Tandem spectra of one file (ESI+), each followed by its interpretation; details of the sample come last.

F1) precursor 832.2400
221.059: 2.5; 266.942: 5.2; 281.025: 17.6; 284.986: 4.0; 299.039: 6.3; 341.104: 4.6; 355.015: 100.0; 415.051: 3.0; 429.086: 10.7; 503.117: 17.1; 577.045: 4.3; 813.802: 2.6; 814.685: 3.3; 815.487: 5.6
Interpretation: Reads as siloxane background ion. A better scan would help confirm this. (p = 0.93). RT 1422 s.

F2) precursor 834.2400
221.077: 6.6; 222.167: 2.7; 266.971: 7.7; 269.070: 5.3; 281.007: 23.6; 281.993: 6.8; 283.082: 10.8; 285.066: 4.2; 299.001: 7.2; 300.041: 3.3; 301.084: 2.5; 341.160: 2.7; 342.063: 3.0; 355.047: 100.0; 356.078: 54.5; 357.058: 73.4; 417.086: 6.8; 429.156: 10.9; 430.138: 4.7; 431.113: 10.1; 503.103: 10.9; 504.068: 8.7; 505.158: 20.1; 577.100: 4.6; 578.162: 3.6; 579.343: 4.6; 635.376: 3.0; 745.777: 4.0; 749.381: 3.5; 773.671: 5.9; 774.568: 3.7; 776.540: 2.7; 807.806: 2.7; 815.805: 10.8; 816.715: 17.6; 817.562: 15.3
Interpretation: Reads as siloxane background ion. A better scan would help confirm this. (p = 0.93). RT 1423 s.

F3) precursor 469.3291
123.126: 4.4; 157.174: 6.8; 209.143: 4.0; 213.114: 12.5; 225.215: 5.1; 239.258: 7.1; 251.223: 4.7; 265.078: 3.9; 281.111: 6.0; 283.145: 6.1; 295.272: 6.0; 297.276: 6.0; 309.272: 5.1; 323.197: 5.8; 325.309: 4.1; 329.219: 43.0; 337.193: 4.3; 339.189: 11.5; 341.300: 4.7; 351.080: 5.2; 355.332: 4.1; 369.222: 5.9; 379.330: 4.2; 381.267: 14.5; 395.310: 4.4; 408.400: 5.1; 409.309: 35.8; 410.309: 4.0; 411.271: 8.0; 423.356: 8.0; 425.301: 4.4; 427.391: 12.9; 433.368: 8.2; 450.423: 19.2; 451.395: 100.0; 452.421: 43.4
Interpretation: Precursor loses C2H4O2 to 409.309. Ion formula probably C28H46NaO4+. Another ion of the same compound would help confirm this. RT 1437 s.

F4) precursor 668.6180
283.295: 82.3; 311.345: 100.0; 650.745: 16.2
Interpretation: Ion formula probably C41H82NO5+. A better scan would help confirm this. Some main peaks are unassigned, so the spectrum may be mixed. RT 1438 s.

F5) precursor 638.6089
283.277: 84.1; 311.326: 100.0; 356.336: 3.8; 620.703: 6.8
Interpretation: Ion formula probably C40H80NO4+. A better scan would help confirm this. Some main peaks are unassigned, so the spectrum may be mixed. RT 1439 s.

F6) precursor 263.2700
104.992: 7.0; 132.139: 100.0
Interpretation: Ion formula probably C14H35N2O2+. (p = 0.74). RT 1441 s.

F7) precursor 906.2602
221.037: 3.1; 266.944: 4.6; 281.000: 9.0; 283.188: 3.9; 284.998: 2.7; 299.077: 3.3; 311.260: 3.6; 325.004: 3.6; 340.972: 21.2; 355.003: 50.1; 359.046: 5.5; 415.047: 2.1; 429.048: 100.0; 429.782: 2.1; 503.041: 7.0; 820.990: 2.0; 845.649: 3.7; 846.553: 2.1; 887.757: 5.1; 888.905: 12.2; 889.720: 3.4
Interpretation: Reads as siloxane background ion. A better scan would help confirm this. (p = 0.93). RT 1459 s.

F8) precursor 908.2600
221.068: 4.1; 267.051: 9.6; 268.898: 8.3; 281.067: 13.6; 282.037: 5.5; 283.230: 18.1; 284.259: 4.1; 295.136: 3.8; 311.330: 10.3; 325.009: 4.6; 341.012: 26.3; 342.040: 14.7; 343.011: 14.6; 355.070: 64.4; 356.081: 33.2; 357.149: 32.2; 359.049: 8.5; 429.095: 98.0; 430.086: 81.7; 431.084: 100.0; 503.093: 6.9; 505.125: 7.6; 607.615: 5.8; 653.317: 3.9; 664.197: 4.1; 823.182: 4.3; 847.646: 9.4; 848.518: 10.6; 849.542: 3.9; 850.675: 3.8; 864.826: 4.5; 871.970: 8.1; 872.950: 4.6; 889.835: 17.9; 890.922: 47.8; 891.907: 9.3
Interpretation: Reads as siloxane background ion. A better scan would help confirm this. (p = 0.93). RT 1460 s.

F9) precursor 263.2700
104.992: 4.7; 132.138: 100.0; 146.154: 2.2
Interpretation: Ion formula probably C14H35N2O2+. (p = 0.74). RT 1503 s.

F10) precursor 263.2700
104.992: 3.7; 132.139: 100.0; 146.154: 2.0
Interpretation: Ion formula probably C14H35N2O2+. (p = 0.74). RT 1529 s.

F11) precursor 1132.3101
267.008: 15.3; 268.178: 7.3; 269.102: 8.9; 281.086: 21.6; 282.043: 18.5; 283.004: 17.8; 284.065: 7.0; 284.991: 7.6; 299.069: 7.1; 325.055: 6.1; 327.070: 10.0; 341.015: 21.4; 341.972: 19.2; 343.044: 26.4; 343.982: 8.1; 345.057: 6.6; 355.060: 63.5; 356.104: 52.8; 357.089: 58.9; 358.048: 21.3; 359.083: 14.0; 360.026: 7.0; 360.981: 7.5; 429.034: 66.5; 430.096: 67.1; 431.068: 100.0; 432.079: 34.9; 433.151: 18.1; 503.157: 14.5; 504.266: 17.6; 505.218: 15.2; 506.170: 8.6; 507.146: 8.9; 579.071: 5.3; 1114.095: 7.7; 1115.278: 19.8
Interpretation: Reads as siloxane background ion. A better scan would help confirm this. (p = 0.93). RT 1531 s.

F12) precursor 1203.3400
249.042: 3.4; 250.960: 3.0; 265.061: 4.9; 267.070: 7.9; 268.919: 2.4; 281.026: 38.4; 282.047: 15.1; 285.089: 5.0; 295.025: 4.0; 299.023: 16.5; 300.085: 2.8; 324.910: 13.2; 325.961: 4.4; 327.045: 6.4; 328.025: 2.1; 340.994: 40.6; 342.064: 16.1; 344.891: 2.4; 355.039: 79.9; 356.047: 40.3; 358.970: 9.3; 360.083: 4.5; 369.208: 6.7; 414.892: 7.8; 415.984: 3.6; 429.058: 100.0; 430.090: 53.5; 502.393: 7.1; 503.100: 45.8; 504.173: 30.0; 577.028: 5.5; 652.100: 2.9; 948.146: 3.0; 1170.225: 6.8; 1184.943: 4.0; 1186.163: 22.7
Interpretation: Reads as siloxane background ion. A better scan would help confirm this. (p = 0.93). RT 1552 s.

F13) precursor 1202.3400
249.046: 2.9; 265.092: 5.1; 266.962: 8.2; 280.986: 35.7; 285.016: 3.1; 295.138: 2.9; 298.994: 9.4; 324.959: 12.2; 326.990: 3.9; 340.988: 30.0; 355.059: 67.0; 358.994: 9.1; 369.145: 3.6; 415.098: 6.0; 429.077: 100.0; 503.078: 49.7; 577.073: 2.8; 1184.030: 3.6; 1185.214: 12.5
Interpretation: Reads as siloxane background ion. A better scan would help confirm this. (p = 0.93). RT 1552 s.

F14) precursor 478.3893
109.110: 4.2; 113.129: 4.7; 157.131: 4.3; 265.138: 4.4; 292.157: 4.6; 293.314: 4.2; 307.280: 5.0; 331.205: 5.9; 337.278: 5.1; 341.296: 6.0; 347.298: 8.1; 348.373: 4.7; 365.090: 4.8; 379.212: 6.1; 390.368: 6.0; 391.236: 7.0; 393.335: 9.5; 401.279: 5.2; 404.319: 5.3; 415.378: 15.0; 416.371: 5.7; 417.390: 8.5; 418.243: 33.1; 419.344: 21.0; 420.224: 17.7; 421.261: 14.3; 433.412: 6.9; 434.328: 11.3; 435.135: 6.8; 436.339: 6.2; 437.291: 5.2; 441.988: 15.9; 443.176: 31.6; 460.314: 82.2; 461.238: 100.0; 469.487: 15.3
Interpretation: Ion formula probably C29H52NO4+. A better scan would help confirm this. Some main peaks are unassigned, so the spectrum may be mixed. RT 1563 s.

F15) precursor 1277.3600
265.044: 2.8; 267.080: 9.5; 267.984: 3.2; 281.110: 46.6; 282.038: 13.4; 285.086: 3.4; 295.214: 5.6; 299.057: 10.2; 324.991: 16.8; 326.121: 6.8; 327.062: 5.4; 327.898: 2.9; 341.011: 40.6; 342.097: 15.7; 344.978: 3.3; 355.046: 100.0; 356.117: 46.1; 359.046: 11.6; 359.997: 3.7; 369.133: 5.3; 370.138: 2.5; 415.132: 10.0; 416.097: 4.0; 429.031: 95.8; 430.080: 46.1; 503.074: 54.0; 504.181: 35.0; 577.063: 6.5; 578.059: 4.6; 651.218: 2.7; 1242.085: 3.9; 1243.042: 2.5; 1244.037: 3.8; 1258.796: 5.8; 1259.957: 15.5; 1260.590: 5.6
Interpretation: Reads as siloxane background ion. A better scan would help confirm this. (p = 0.93). RT 1569 s.

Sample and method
MS platform: LTQ Velos ETD
Method: LC-MS/MS lipidomics, positive mode
Run type: blank
Title: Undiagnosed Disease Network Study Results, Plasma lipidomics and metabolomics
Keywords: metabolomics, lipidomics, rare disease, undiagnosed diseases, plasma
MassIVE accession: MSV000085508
